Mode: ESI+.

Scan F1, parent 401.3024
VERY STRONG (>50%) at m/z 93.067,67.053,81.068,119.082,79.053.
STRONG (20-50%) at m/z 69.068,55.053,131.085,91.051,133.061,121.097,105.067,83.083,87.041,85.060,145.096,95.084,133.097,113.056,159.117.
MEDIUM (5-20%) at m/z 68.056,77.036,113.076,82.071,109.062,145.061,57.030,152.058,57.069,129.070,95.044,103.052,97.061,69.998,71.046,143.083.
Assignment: Ion formula C26H41O3+; adduct and structure open. Some main peaks are unassigned, so the spectrum may be mixed. It comes off at 191 s.

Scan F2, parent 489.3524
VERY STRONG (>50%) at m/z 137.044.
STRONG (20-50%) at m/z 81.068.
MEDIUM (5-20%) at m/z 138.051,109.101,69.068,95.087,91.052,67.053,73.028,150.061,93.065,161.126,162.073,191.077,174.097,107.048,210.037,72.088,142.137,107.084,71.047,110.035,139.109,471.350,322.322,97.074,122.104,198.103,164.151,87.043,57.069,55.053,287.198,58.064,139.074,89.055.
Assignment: Low-mass fragments fit 109.101 C8H13+, 87.043 C4H7O2+, 73.028 C3H5O2+, 69.068 C5H9+, 58.064 C3H8N+, 57.069 C4H9+, 55.053 C4H7+. It comes off at 224 s.

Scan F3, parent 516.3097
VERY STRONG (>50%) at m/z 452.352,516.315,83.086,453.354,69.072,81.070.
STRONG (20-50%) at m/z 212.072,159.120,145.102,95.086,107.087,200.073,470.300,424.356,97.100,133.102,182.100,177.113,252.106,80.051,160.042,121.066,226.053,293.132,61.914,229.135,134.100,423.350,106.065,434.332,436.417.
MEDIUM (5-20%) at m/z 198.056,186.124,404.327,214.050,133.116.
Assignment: Low-mass fragments fit 145.102 C11H13+, 133.102 C10H13+, 107.087 C8H11+, 97.100 C7H13+, 95.086 C7H11+, 83.086 C6H11+, 81.070 C6H9+, 80.051 C5H6N+. It comes off at 226 s.

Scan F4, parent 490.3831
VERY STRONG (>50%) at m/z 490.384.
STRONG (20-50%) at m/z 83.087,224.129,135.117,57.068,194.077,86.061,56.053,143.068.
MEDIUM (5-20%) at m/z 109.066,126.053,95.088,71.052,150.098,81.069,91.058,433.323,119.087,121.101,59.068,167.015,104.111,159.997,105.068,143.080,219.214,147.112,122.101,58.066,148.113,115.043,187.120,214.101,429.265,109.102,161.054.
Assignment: Low-mass fragments fit 148.113 C10H14N+, 147.112 C6H15N2O2+, 135.117 C10H15+, 109.102 C8H13+, 86.061 C4H8NO+, 83.087 C6H11+, 58.066 C3H8N+, 57.068 C4H9+. It comes off at 229 s.

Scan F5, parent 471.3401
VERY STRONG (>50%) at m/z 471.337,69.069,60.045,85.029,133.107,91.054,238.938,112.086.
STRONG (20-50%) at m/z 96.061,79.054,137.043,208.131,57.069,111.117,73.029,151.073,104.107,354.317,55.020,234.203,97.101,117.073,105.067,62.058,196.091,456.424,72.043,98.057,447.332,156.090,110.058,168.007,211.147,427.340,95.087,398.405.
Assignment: Low-mass fragments fit 111.117 C8H15+, 104.107 C5H14NO+, 97.101 C7H13+, 85.029 C4H5O2+, 79.054 C6H7+, 73.029 C3H5O2+, 69.069 C5H9+, 60.045 C2H6NO+, 57.069 C4H9+. Commonly read as 104.107 (choline), though other structures fit. It comes off at 239 s.

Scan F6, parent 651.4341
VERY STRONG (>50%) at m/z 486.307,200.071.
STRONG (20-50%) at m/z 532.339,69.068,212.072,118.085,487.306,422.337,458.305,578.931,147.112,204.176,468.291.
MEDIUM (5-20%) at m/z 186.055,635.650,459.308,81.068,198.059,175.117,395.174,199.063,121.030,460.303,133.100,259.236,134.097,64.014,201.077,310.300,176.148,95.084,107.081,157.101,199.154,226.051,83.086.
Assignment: Low-mass fragments fit 157.101 C12H13+, 134.097 C9H12N+, 118.085 C5H12NO2+, 83.086 C6H11+. It comes off at 251 s.

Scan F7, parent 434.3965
VERY STRONG (>50%) at m/z 62.060 [C2H8NO+].
STRONG (20-50%) at m/z 93.069 [C7H9+],67.054 [C5H7+],121.100 [C9H13+],81.070 [C6H9+],79.054 [C6H7+].
MEDIUM (5-20%) at m/z 107.085 [C8H11+],57.069 [C4H9+],95.086 [C7H11+],131.085 [C10H11+],55.054 [C4H7+],91.053 [C7H7+],69.070 [C5H9+],122.103,149.096 [C10H13O+],135.119,145.104,105.070 [C8H9+],63.062,153.136,133.100 [C10H13+].
WEAK (<5%) at m/z 173.132 [C13H17+],94.073,70.072,109.100,117.069,71.084,130.086,163.109,83.086,85.098,141.089,175.112,151.106,149.130,119.084.
Assignment: Probably NAE 26:3, C28H51NO2, as [M+H]+. Estimated probability 0.83. It comes off at 258 s.

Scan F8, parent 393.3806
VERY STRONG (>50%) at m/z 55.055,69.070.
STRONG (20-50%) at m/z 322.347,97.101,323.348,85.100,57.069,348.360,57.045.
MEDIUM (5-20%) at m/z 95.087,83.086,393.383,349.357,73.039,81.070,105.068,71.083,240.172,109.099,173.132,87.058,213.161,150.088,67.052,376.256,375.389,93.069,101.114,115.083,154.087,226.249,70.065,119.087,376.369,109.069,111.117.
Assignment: Tentative formulas, best first: C25H49N2O+ (score 0.12, explains 71%). Neutral losses: CH3NO to 348.360. Low-mass fragments fit 111.117 C8H15+, 97.101 C7H13+, 85.100 C6H13+, 83.086 C6H11+, 81.070 C6H9+, 73.039 C2H5N2O+, 70.065 C4H8N+, 69.070 C5H9+, 57.069 C4H9+, 57.045 C2H5N2+, 55.055 C4H7+. It comes off at 265 s.

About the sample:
Organism listed for the study: Marine sponges, algae and tunicates
Study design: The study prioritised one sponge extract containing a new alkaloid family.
This injection: method: UPLC-QTOF MS/MS, Agilent 6545; material: marine sponge n-BuOH extract; extract: n-BuOH partition of EtOH extract
Data set: Marine Specimens Lab
